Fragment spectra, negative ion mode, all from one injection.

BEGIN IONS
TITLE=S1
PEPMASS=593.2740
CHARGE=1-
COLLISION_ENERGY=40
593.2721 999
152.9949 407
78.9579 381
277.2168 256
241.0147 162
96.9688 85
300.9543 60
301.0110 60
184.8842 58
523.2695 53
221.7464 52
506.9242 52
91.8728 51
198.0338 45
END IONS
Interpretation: C27H46O12P-; most likely C27H47O12P as [M-H]-. No structure assigned. It comes off at 8.5 min.
Peak formulas, by exact mass: m/z 78.9579 O3P-; m/z 96.9688 H2O4P-; m/z 152.9949 C3H6O5P-; m/z 277.2168 C18H29O2-; m/z 301.0110 C11H10O8P-; m/z 593.2721 precursor

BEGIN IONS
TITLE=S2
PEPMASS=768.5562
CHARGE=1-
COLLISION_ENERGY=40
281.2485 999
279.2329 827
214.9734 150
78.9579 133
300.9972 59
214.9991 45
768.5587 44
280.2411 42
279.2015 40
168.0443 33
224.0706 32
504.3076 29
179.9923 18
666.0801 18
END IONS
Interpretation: The ion is C43H79NO8P-. It comes off at 8.5 min.

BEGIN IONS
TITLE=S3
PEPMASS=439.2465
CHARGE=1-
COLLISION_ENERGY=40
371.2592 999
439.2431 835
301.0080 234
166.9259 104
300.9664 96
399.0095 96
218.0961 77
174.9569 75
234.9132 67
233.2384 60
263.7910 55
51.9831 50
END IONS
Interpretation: Tentative composition C25H36NaO5-. Another ion of the same compound would help confirm this. It comes off at 8.5 min.

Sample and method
Organism or sample type: Triticum aestivum
Instrument: Thermo Q Exactive HF-X Orbitrap
This injection: method: negative polarity, C18; material: grain; strain: Zhengmai 7698; extract: 80% methanol; cultivar: ZM7698; sample source: wheat grains
Dataset: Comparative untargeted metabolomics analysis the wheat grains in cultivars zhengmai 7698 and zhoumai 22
